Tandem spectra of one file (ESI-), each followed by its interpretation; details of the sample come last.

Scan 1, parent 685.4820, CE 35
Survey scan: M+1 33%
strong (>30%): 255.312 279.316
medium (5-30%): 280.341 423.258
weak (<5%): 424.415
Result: Ion formula probably C38H70O8P-. This scan alone may not settle the call. Much of the strong signal is not assigned to this ion. Eluted at 5791 s.

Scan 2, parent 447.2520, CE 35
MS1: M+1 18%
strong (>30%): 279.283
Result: Ion formula C22H40O7P-; adduct and structure open. This scan alone may not settle the call. Eluted at 5803 s.

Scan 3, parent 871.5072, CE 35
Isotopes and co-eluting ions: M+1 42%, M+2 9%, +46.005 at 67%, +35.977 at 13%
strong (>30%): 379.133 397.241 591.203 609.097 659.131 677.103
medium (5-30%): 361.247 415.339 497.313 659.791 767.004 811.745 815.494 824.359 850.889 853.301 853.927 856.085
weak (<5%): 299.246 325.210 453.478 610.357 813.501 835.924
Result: Ion formula probably C45H75O16-. This ion alone may not settle the call. Much of the strong signal is not assigned to this ion. Eluted at 5813 s.

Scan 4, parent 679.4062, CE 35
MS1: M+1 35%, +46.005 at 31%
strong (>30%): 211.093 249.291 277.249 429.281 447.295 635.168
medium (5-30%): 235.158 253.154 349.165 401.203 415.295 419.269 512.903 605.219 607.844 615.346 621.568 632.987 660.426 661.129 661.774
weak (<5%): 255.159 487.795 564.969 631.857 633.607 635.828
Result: Ion formula probably C37H59O11-. This ion alone may not settle the call. Much of the strong signal is not assigned to this ion. Eluted at 5790 s.

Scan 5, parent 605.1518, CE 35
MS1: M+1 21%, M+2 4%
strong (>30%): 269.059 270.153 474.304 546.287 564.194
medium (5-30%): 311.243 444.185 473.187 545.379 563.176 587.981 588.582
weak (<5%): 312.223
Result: Ion formula C28H29O15-; adduct and structure open. This scan alone may not settle the call. Much of the strong signal is not assigned to this ion. Eluted at 5811 s.

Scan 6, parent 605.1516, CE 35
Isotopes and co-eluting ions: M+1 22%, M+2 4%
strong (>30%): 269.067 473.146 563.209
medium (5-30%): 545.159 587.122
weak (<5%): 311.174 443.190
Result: C28H29O15-; most likely C28H30O15 as [M-H]-. No structure assigned. This scan alone may not settle the call. (p = 0.93). Eluted at 5806 s.
Candidates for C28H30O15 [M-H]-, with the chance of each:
6''-Acetylapiin, CC(=O)OCC1OC(Oc2cc(O)c3c(=O)cc(-c4ccc(O)cc4)oc3c2)C(OC2OCC(O)(CO)C2O)C(O)C1O, p=14%
not listed, p=86%
Peak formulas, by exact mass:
269.067 C12H13O7-
473.146 C24H25O10-

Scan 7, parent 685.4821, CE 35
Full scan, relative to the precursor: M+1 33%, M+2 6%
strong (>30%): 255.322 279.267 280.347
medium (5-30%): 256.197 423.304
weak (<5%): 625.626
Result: Ion formula C38H70O8P-; adduct and structure open. This scan alone may not settle the call. Eluted at 5814 s.

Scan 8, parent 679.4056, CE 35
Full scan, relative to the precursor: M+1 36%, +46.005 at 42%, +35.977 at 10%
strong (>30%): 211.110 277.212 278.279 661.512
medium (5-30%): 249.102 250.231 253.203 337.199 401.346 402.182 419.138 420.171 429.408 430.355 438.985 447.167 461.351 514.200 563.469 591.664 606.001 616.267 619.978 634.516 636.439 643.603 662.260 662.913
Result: Ion formula probably C37H59O11-. This ion alone may not settle the call. Much of the strong signal is not assigned to this ion. Eluted at 5798 s.

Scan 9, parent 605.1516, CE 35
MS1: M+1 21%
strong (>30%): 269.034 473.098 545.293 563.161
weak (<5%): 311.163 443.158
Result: Ion formula C28H29O15-; adduct and structure open. This scan alone may not settle the call. Much of the strong signal is not assigned to this ion. Eluted at 5803 s.

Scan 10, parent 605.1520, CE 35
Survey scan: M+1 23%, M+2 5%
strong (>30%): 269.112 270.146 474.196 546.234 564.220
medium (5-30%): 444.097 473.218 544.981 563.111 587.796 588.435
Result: Ion formula C28H29O15-; adduct and structure open. This scan alone may not settle the call. Much of the strong signal is not assigned to this ion. Eluted at 5816 s.

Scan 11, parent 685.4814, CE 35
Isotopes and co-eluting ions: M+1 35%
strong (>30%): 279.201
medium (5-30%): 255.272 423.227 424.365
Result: Ion formula C38H70O8P-; adduct and structure open. This scan alone may not settle the call. Much of the strong signal is not assigned to this ion. Eluted at 5787 s.

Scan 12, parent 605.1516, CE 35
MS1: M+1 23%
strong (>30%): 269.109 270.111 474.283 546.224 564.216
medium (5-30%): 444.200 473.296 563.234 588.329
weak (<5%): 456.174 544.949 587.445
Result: Ion formula C28H29O15-; adduct and structure open. This scan alone may not settle the call. Much of the strong signal is not assigned to this ion. Eluted at 5788 s.

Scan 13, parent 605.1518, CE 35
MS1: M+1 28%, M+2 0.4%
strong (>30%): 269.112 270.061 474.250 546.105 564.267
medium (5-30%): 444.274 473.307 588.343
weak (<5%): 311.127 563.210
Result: Ion formula C28H29O15-; adduct and structure open. This scan alone may not settle the call. Much of the strong signal is not assigned to this ion. Eluted at 5813 s.

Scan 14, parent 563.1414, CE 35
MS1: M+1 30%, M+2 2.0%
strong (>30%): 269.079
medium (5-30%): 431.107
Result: Ion formula probably C26H27O14-. This scan alone may not settle the call. Much of the strong signal is not assigned to this ion. Eluted at 5810 s.

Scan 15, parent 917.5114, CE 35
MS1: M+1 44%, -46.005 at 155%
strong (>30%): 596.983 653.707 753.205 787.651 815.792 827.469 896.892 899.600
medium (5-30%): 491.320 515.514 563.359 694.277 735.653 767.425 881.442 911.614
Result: Ion formula probably C46H77O18-. This scan alone may not settle the call. Much of the strong signal is not assigned to this ion. Eluted at 5800 s.

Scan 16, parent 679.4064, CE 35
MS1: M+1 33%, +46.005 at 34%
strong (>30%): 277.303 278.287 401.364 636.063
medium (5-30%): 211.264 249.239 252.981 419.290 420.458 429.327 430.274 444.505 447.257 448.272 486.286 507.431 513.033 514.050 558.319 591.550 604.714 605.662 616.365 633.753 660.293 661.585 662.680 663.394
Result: Ion formula probably C37H59O11-. This ion alone may not settle the call. Much of the strong signal is not assigned to this ion. Eluted at 5800 s.

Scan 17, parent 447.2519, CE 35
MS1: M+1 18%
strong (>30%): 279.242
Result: Ion formula C22H40O7P-; adduct and structure open. This scan alone may not settle the call. Much of the strong signal is not assigned to this ion. Eluted at 5806 s.

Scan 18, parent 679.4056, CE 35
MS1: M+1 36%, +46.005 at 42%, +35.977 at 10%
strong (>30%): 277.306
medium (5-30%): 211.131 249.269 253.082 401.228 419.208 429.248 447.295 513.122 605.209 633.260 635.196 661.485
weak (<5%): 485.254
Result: Ion formula probably C37H59O11-. This ion alone may not settle the call. Much of the strong signal is not assigned to this ion. Eluted at 5797 s.

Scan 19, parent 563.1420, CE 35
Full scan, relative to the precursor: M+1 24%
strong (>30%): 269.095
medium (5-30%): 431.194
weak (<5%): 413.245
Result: Ion formula probably C26H27O14-. This scan alone may not settle the call. Eluted at 5813 s.

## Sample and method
Listed for the study as a whole: Petroselinum crispum, blank sample
Acquired on: LTQ-FT (Thermo Fisher Scientific)
Sample metadata: treatment: greenhouse grown, 34S labeled; cultivar: Paramount; tissue: shoot
Study: LC-MS analysis of parsley
